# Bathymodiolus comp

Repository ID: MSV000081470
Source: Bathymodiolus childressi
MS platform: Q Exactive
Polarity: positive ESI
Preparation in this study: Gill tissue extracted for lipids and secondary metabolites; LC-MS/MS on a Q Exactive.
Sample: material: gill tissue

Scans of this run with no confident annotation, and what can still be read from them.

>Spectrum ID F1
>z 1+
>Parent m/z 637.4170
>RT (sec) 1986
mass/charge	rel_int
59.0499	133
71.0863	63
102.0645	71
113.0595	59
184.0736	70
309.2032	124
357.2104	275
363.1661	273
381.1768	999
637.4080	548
Fragments with one fitting formula: 71.0863 C5H11+, 59.0499 C3H7O+.

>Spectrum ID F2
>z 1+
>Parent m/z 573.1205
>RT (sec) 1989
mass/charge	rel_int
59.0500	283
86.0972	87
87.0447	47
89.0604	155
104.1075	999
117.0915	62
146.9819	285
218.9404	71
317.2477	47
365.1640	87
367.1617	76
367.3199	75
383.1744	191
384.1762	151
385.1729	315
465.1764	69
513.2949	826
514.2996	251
Fragments with one fitting formula: 117.0915 C6H13O2+, 104.1075 C5H14NO+, 89.0604 C4H9O2+, 86.0972 C5H12N+. Possible markers: 104.1075 (choline), 89.0604 (polyethylene glycol unit).

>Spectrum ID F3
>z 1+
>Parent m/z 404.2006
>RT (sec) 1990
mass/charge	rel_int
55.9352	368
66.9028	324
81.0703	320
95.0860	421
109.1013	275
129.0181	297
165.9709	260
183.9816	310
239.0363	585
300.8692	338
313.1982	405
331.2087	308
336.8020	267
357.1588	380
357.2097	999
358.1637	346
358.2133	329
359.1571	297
Fragments with one fitting formula: 109.1013 C8H13+, 95.0860 C7H11+, 81.0703 C6H9+.

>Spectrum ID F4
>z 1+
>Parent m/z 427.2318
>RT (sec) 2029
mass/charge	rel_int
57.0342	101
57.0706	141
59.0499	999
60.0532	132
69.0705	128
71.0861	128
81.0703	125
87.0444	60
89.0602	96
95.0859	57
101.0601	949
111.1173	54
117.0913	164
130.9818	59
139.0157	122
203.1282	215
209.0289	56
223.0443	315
Fragments with one fitting formula: 117.0913 C6H13O2+, 111.1173 C8H15+, 101.0601 C5H9O2+, 95.0859 C7H11+, 89.0602 C4H9O2+, 87.0444 C4H7O2+, 81.0703 C6H9+, 71.0861 C5H11+, 69.0705 C5H9+, 57.0706 C4H9+, 57.0342 C3H5O+.

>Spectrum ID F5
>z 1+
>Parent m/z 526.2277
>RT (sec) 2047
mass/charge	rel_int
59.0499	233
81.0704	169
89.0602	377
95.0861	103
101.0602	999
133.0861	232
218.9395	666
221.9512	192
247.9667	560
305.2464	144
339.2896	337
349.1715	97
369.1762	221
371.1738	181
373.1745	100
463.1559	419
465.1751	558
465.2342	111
Fragments with one fitting formula: 133.0861 C6H13O3+, 101.0602 C5H9O2+, 95.0861 C7H11+, 89.0602 C4H9O2+, 81.0704 C6H9+. Possible markers: 133.0861 (polyethylene glycol unit), 89.0602 (polyethylene glycol unit).

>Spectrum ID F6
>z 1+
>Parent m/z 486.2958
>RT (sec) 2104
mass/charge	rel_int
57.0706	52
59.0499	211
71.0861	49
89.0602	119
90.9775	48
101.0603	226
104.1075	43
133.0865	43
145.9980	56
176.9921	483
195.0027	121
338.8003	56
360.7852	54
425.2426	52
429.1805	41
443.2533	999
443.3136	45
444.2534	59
Probably LPE O-18:2, C23H46NO6P, as [M+Na]+. (p = 0.80).
Peaks: 443.2533 = C21H41NaO6P+ (loss of C2H5N) | 195.0027 = C3H9NaO6P+ | 176.9921 = C3H7NaO5P+ | 145.9980 = C2H6NNaO3P+ | 104.1075 = C5H14NO+ | 101.0603 = C5H9O2+ | 71.0861 = C5H11+ | 59.0499 = C3H7O+ | 57.0706 = C4H9+

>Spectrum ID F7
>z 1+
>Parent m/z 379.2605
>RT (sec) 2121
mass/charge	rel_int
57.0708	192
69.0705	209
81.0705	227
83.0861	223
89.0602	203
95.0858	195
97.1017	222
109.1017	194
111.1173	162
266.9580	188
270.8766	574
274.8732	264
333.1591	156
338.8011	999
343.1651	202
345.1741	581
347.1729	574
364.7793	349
Fragments with one fitting formula: 111.1173 C8H15+, 109.1017 C8H13+, 97.1017 C7H13+, 95.0858 C7H11+, 89.0602 C4H9O2+, 83.0861 C6H11+, 81.0705 C6H9+, 69.0705 C5H9+. Possible markers: 89.0602 (polyethylene glycol unit).

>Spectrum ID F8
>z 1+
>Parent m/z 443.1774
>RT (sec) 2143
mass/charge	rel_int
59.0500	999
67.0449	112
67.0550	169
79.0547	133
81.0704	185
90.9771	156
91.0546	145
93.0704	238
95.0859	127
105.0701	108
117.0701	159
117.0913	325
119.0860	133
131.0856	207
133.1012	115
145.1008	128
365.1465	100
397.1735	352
Precursor loses CH2O2 to 397.1735. Fragments with one fitting formula: 133.1012 C10H13+, 131.0856 C10H11+, 119.0860 C9H11+, 117.0913 C6H13O2+, 117.0701 C9H9+, 105.0701 C8H9+, 95.0859 C7H11+, 93.0704 C7H9+, 91.0546 C7H7+, 81.0704 C6H9+, 79.0547 C6H7+, 67.0550 C5H7+.

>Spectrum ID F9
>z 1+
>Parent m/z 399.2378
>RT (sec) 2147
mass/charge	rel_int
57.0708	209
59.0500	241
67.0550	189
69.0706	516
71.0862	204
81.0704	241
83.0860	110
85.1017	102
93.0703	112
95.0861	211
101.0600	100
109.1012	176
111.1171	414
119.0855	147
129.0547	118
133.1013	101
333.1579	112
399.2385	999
Best ion formula, uncertain: C21H35O7+. (p = 0.87).
Ranked candidates for C21H34O7 [M+H]+: CC(=CC(=O)OC1=C(O)C(C(O)CO)OC1=O)CCCC(C)CCCC(C)C 7% | CC(=CC(=O)OCC(O)C1OC(=O)C(O)C1=O)CCCC(C)CCCC(C)C 5% | CC(=CC(=O)OC1=C(O)C(=O)OC1C(O)CO)CCCC(C)CCCC(C)C 4% | none of these 84%
Peaks: 399.2385 = C21H35O7+ precursor | 133.1013 = C10H13+ | 129.0547 = C6H9O3+ | 119.0855 = C9H11+ | 111.1171 = C8H15+ | 109.1012 = C8H13+ | 101.0600 = C5H9O2+ | 95.0861 = C7H11+ | 93.0703 = C7H9+ | 85.1017 = C6H13+ | 83.0860 = C6H11+ | 81.0704 = C6H9+ | 71.0862 = C5H11+ | 69.0706 = C5H9+ | 67.0550 = C5H7+ | 59.0500 = C3H7O+ | 57.0708 = C4H9+

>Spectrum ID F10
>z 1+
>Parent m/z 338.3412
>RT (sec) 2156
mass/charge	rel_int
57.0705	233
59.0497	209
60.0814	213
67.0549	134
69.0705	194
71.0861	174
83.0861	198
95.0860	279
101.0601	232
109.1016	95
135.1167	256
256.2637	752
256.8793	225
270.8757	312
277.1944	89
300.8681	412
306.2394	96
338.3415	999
Fragments with one fitting formula: 109.1016 C8H13+, 101.0601 C5H9O2+, 95.0860 C7H11+, 83.0861 C6H11+, 71.0861 C5H11+, 69.0705 C5H9+, 67.0549 C5H7+, 60.0814 C3H10N+, 59.0497 C3H7O+, 57.0705 C4H9+.

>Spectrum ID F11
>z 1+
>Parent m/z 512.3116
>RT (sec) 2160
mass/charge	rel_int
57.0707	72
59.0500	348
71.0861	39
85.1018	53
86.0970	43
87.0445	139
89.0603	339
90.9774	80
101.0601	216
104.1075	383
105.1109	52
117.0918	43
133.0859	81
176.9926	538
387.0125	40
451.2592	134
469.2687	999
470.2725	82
Ion C25H48NNaO6P+, likely [M+Na]+ of C25H48NO6P; structure open. Class: Glycerophospholipids. (p = 0.97).
Ranked candidates for C25H48NO6P [M+Na]+: CCCCCCCCC=CCCCCCCCCC#COCC(O)COP(=O)(O)OCCN 57% | none of these 43%
Peaks: 451.2592 = C23H41NaO5P+ (loss of C2H7NO) | 176.9926 = C3H7NaO5P+ | 117.0918 = C6H13O2+ | 104.1075 = C5H14NO+ | 101.0601 = C5H9O2+ | 87.0445 = C4H7O2+ | 86.0970 = C5H12N+ | 85.1018 = C6H13+ | 59.0500 = C3H7O+ | 57.0707 = C4H9+

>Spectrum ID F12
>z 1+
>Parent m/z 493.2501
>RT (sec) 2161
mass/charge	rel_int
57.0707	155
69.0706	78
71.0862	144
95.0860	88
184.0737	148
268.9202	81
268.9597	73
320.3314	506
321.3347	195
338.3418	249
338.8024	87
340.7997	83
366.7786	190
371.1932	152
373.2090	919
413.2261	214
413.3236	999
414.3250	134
Fragments with one fitting formula: 95.0860 C7H11+, 71.0862 C5H11+, 69.0706 C5H9+.

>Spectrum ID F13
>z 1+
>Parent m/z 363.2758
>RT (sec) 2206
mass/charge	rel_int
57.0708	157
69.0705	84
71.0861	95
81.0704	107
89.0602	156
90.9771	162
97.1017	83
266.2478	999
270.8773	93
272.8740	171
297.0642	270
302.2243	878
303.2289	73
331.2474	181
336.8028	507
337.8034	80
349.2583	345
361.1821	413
Fragments with one fitting formula: 97.1017 C7H13+, 89.0602 C4H9O2+, 81.0704 C6H9+, 71.0861 C5H11+, 69.0705 C5H9+. Possible markers: 89.0602 (polyethylene glycol unit).

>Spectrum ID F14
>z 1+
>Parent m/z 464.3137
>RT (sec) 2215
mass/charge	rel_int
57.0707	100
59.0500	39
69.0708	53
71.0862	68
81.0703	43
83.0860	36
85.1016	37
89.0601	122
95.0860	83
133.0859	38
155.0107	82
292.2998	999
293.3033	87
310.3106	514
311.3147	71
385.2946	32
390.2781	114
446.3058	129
Ion formula C23H47NO6P+; adduct and structure open.

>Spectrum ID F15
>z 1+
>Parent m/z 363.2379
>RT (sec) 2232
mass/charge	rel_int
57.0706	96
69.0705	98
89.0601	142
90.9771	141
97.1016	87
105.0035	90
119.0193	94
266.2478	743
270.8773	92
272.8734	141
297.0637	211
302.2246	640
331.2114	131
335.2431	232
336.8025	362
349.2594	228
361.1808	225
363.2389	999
Best ion formula, uncertain: C18H35O7+. This spectrum alone may not be enough to confirm it.

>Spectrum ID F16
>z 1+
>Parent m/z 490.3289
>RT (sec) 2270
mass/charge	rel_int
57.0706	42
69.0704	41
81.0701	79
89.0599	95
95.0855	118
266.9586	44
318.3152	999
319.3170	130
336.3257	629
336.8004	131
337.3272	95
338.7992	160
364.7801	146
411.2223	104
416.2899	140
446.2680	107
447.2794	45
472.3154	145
Ion formula C25H49NO6P+; adduct and structure open.

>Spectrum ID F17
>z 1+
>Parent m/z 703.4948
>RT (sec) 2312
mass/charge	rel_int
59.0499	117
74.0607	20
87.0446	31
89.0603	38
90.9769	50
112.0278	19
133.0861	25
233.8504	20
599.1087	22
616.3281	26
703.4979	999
Fragments with one fitting formula: 133.0861 C6H13O3+, 89.0603 C4H9O2+, 87.0446 C4H7O2+, 74.0607 C3H8NO+, 59.0499 C3H7O+. Possible markers: 133.0861 (polyethylene glycol unit), 89.0603 (polyethylene glycol unit).

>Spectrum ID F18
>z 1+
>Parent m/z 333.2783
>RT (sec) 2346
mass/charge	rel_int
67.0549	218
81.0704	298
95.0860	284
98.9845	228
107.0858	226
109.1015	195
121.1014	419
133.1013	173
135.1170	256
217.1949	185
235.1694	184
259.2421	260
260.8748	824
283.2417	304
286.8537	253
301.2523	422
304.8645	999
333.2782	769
Best ion formula, uncertain: C22H37O2+. (p = 0.82).
Ranked candidates for C22H36O2 [M+H]+: Ganaxolone, CC(=O)C1CCC2C3CCC4CC(C)(O)CCC4(C)C3CCC12C 10% | none of these 90%
Peaks: 333.2782 = C22H37O2+ precursor | 259.2421 = C19H31+ (loss of C3H6O2) | 235.1694 = C15H23O2+ (loss of C7H14) | 217.1949 = C16H25+ | 135.1170 = C10H15+ | 133.1013 = C10H13+ | 121.1014 = C9H13+ | 109.1015 = C8H13+ | 107.0858 = C8H11+ | 95.0860 = C7H11+ | 81.0704 = C6H9+ | 67.0549 = C5H7+

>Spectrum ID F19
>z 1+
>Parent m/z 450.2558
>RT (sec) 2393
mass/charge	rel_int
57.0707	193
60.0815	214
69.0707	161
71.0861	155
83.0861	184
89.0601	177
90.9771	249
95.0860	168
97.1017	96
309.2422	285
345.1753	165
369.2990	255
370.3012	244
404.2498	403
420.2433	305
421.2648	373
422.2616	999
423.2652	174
Precursor loses CO to 422.2616, SO3 to 370.3012. Fragments with one fitting formula: 97.1017 C7H13+, 95.0860 C7H11+, 89.0601 C4H9O2+, 83.0861 C6H11+, 71.0861 C5H11+, 60.0815 C3H10N+. Possible markers: 89.0601 (polyethylene glycol unit).

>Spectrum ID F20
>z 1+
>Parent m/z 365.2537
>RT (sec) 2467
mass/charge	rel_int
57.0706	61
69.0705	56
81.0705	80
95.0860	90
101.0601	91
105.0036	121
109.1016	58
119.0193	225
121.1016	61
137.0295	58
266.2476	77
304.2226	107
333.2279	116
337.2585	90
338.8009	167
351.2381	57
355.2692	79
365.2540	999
Precursor loses CH4O to 333.2279. Fragments with one fitting formula: 121.1016 C9H13+, 109.1016 C8H13+, 101.0601 C5H9O2+, 95.0860 C7H11+, 81.0705 C6H9+, 69.0705 C5H9+.

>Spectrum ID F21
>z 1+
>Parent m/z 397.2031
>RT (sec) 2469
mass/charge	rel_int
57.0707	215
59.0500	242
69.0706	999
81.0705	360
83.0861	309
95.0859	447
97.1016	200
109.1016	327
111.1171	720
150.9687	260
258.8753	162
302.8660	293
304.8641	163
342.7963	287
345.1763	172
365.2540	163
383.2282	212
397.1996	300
Fragments with one fitting formula: 111.1171 C8H15+, 109.1016 C8H13+, 97.1016 C7H13+, 95.0859 C7H11+, 83.0861 C6H11+, 81.0705 C6H9+, 69.0706 C5H9+.

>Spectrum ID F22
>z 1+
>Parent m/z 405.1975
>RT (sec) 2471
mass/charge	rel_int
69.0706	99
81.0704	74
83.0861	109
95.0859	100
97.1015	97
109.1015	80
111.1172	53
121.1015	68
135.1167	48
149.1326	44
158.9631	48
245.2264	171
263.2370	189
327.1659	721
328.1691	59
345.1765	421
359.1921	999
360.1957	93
Precursor loses CH2O2 to 359.1921, C2H4O2 to 345.1765. Fragments with one fitting formula: 121.1015 C9H13+, 111.1172 C8H15+, 109.1015 C8H13+, 97.1015 C7H13+, 95.0859 C7H11+, 83.0861 C6H11+, 81.0704 C6H9+, 69.0706 C5H9+. Ranked ion formulas (unconfirmed): C15H33O12+ (score 0.20, explains 72%).

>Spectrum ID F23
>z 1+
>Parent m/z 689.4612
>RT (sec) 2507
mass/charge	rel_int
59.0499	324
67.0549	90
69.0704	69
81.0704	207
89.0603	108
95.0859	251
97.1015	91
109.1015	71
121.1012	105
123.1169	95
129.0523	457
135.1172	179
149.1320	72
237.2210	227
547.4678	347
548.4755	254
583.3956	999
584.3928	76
Fragments with one fitting formula: 135.1172 C10H15+, 123.1169 C9H15+, 121.1012 C9H13+, 109.1015 C8H13+, 97.1015 C7H13+, 95.0859 C7H11+, 89.0603 C4H9O2+, 81.0704 C6H9+, 69.0704 C5H9+, 67.0549 C5H7+.

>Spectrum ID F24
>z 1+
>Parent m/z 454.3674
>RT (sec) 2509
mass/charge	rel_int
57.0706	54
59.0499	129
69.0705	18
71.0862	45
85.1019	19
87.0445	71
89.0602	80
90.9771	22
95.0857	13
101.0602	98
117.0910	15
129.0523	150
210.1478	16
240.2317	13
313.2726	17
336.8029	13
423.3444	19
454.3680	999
Fragments with one fitting formula: 117.0910 C6H13O2+, 101.0602 C5H9O2+, 95.0857 C7H11+, 89.0602 C4H9O2+, 87.0445 C4H7O2+, 85.1019 C6H13+, 71.0862 C5H11+, 69.0705 C5H9+, 59.0499 C3H7O+, 57.0706 C4H9+. Possible markers: 89.0602 (polyethylene glycol unit).

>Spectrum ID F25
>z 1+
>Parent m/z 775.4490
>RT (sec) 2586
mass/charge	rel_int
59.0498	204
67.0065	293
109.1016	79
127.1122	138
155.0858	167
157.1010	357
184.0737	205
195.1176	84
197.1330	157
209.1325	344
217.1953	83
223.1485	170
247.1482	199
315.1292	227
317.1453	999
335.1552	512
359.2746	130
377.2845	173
Fragments with one fitting formula: 155.0858 C12H11+, 127.1122 C8H15O+, 109.1016 C8H13+, 59.0498 C3H7O+.
